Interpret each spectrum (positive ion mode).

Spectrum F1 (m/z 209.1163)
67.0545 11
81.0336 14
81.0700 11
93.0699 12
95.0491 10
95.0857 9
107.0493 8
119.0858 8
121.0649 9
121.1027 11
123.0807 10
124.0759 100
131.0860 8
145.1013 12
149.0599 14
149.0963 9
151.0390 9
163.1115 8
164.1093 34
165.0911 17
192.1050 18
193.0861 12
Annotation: Composition C12H17O3+; not identified further. Some main peaks are unassigned, so the spectrum may be mixed. Retention time: 2.6 min.

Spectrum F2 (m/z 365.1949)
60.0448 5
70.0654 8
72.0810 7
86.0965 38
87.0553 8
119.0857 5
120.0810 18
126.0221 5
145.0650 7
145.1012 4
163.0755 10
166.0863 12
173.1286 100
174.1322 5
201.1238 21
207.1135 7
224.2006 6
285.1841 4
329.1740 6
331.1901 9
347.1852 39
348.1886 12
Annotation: Precursor loses H2O to 347.1852. By mass alone: 120.0810 C8H10N+, 119.0857 C9H11+, 87.0553 C3H7N2O+, 86.0965 C5H12N+, 72.0810 C4H10N+, 70.0654 C4H8N+, 60.0448 C2H6NO+. Commonly read as 120.0810 (phenylalanine immonium), 86.0965 (leucine or isoleucine immonium), though other structures fit. No confident formula. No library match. Retention time: 2.6 min.

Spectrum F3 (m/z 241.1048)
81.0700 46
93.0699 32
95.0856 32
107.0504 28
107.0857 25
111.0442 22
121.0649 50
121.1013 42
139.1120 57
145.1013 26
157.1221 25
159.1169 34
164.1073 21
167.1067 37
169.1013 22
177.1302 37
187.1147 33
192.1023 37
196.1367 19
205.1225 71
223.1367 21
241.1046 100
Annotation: By mass alone: 169.1013 C13H13+, 95.0856 C7H11+, 81.0700 C6H9+. No confident formula. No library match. Retention time: 2.6 min.

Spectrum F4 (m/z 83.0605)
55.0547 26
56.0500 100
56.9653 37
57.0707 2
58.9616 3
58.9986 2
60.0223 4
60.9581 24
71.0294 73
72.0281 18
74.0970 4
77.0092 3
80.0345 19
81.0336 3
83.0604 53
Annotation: Composition C4H7N2+; not identified further. A better scan would help confirm this. Retention time: 2.6 min.

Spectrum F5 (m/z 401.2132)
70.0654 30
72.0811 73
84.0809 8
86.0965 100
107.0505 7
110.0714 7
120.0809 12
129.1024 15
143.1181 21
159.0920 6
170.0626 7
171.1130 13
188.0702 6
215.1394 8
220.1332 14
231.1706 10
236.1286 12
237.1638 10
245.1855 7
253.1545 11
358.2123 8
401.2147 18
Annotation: By mass alone: 120.0809 C8H10N+, 86.0965 C5H12N+, 84.0809 C5H10N+, 72.0811 C4H10N+, 70.0654 C4H8N+. Commonly read as 86.0965 (leucine or isoleucine immonium), 70.0654 (proline immonium), though other structures fit. No confident formula. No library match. Retention time: 2.6 min.

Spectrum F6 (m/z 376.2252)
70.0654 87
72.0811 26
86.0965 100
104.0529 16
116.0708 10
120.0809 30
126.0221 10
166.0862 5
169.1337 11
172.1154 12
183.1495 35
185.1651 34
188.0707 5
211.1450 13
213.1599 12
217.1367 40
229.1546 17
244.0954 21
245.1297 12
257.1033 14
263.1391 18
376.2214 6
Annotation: Ion C20H30N3O4+, likely [M+H]+ of C20H29N3O4; structure open. Confidence 0.74. Retention time: 2.6 min.
Annotated peaks: 376.2214 C20H30N3O4+ (precursor) | 263.1391 C14H19N2O3+ | 257.1033 C15H15NO3+• | 245.1297 C14H17N2O2+ | 244.0954 C14H14NO3+ | 229.1546 C11H21N2O3+ | 213.1599 C11H21N2O2+ | 211.1450 C11H19N2O2+ | 188.0707 C11H10NO2+ | 185.1651 C10H21N2O+ | 183.1495 C10H19N2O+ | 169.1337 C9H17N2O+ | 166.0862 C9H12NO2+ | 120.0809 C8H10N+ | 116.0708 C5H10NO2+ | 86.0965 C5H12N+ | 72.0811 C4H10N+ | 70.0654 C4H8N+

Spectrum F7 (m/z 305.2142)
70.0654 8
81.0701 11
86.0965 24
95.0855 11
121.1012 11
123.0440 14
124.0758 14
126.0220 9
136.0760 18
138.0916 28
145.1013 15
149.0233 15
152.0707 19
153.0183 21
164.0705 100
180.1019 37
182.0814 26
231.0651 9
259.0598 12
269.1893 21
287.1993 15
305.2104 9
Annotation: By mass alone: 95.0855 C7H11+, 86.0965 C5H12N+, 81.0701 C6H9+, 70.0654 C4H8N+. Commonly read as 86.0965 (leucine or isoleucine immonium), though other structures fit. No confident formula. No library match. Retention time: 2.6 min.

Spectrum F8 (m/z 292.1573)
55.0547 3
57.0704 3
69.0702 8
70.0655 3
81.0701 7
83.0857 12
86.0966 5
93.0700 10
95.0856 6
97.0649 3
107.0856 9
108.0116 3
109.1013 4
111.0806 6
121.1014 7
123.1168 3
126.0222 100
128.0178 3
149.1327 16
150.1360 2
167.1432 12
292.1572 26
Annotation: Tentatively the lipid FA 11:1 amide of taurine (C13H25NO4S, [M+H]+). Confidence 0.78. Retention time: 2.5 min.
Annotated peaks: 292.1572 C13H26NO4S+ (precursor) | 167.1432 C11H19O+ | 149.1327 C11H17+ | 126.0222 C2H8NO3S+ | 121.1014 C9H13+ | 111.0806 C7H11O+ | 109.1013 C8H13+ | 107.0856 C8H11+ | 95.0856 C7H11+ | 93.0700 C7H9+ | 86.0966 C5H12N+ | 83.0857 C6H11+ | 81.0701 C6H9+ | 69.0702 C5H9+

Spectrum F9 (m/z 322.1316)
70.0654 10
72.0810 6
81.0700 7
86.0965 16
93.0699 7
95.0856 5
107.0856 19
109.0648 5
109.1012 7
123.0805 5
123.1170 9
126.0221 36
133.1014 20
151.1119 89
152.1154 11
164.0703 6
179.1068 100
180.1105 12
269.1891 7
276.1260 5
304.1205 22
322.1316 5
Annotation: Ion formula probably C13H24NO6S+. Confidence 0.73. Retention time: 2.6 min.
Annotated peaks: 322.1316 C13H24NO6S+ (precursor) | 304.1205 C13H22NO5S+ (H2O lost) | 276.1260 C12H22NO4S+ (CH2O2 lost) | 179.1068 C11H15O2+ | 164.0703 C9H10NO2+ | 151.1119 C10H15O+ | 133.1014 C10H13+ | 126.0221 C2H8NO3S+ | 123.1170 C9H15+ | 123.0805 C8H11O+ | 109.1012 C8H13+ | 109.0648 C7H9O+ | 107.0856 C8H11+ | 95.0856 C7H11+ | 93.0699 C7H9+ | 86.0965 C5H12N+ | 81.0700 C6H9+ | 72.0810 C4H10N+ | 70.0654 C4H8N+

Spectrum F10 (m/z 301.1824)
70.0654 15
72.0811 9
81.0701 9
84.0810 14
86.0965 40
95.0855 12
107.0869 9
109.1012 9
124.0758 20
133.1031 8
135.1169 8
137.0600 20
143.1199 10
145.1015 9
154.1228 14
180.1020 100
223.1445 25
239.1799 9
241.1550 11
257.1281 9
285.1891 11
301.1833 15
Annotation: By mass alone: 135.1169 C10H15+, 109.1012 C8H13+, 95.0855 C7H11+, 86.0965 C5H12N+, 84.0810 C5H10N+, 81.0701 C6H9+, 72.0811 C4H10N+, 70.0654 C4H8N+. Commonly read as 86.0965 (leucine or isoleucine immonium), 70.0654 (proline immonium), though other structures fit. No confident formula. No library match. Retention time: 2.6 min.

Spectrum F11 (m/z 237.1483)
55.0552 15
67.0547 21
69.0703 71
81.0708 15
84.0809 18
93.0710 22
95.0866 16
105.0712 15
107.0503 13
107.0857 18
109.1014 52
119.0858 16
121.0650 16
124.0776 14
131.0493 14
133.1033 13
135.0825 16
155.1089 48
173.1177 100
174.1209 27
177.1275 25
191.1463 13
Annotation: Precursor loses C2H4O2 to 177.1275. By mass alone: 119.0858 C9H11+, 109.1014 C8H13+, 107.0857 C8H11+, 107.0503 C7H7O+, 95.0866 C7H11+, 93.0710 C7H9+, 84.0809 C5H10N+, 81.0708 C6H9+, 69.0703 C5H9+, 67.0547 C5H7+, 55.0552 C4H7+. Commonly read as 84.0809 (lysine or pipecolate immonium), though other structures fit. No confident formula. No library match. Retention time: 2.5 min.

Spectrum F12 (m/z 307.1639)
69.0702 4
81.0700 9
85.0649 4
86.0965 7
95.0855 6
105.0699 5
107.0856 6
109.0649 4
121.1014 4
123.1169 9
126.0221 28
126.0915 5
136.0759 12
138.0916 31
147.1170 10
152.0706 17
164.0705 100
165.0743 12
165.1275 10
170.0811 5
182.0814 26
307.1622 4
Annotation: Ion formula probably C14H24N2NaO4+. This ion alone may not settle the call. Confidence 0.71. Retention time: 2.6 min.
Annotated peaks: 307.1622 C14H24N2NaO4+ (precursor) | 182.0814 C9H12NO3+ | 170.0811 C8H12NO3+ | 165.1275 C11H17O+ | 164.0705 C9H10NO2+ | 152.0706 C8H10NO2+ | 147.1170 C11H15+ | 138.0916 C8H12NO+ | 136.0759 C8H10NO+ | 126.0915 C7H12NO+ | 123.1169 C9H15+ | 121.1014 C9H13+ | 109.0649 C7H9O+ | 107.0856 C8H11+ | 105.0699 C8H9+ | 95.0855 C7H11+ | 86.0965 C5H12N+ | 81.0700 C6H9+ | 69.0702 C5H9+

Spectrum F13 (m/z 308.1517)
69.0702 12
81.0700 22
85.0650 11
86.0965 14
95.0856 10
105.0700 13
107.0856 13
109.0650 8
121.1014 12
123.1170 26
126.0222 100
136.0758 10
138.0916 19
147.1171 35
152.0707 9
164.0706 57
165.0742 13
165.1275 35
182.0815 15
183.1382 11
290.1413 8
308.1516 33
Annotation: Ion C13H26NO5S+, likely [M+H]+ of C13H25NO5S; structure open. Confidence 0.83. Retention time: 2.5 min.
Annotated peaks: 308.1516 C13H26NO5S+ (precursor) | 290.1413 C13H24NO4S+ (H2O lost) | 183.1382 C11H19O2+ | 165.1275 C11H17O+ | 164.0706 C9H10NO2+ | 152.0707 C8H10NO2+ | 147.1171 C11H15+ | 138.0916 C8H12NO+ | 136.0758 C8H10NO+ | 126.0222 C2H8NO3S+ | 123.1170 C9H15+ | 121.1014 C9H13+ | 109.0650 C7H9O+ | 107.0856 C8H11+ | 105.0700 C8H9+ | 95.0856 C7H11+ | 86.0965 C5H12N+ | 85.0650 C5H9O+ | 81.0700 C6H9+ | 69.0702 C5H9+

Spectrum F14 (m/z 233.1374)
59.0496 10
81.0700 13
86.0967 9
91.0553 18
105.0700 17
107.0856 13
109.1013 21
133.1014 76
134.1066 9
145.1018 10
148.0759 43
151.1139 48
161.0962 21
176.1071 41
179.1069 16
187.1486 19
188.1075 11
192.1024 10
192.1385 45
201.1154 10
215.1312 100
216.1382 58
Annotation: Ion formula probably C11H21O5+. Some main peaks are unassigned, so the spectrum may be mixed. Retention time: 2.6 min.

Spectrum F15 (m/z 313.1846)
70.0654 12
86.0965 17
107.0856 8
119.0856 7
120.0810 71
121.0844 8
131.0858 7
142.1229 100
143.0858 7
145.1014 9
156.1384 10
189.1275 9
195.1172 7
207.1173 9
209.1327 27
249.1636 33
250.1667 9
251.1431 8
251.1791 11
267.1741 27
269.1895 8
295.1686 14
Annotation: By mass alone: 119.0856 C9H11+, 107.0856 C8H11+, 86.0965 C5H12N+, 70.0654 C4H8N+. Commonly read as 86.0965 (leucine or isoleucine immonium), though other structures fit. No confident formula. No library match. Retention time: 2.5 min.

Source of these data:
Organism: Mus musculus
MS platform: Q-Exactive
Preparation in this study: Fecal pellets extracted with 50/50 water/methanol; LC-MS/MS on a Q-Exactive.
Run details: treatment: room air control; time: collection 3; genotype: LDLR knockout; extract: 50/50 water/methanol; setting: On counter; dose: 4 weeks; cage: 12; material: feces; medium: high-fat diet; latitude and longitude as deposited: 32.84 N, 117.26 W
Study: Mouse Fecal Metabolites
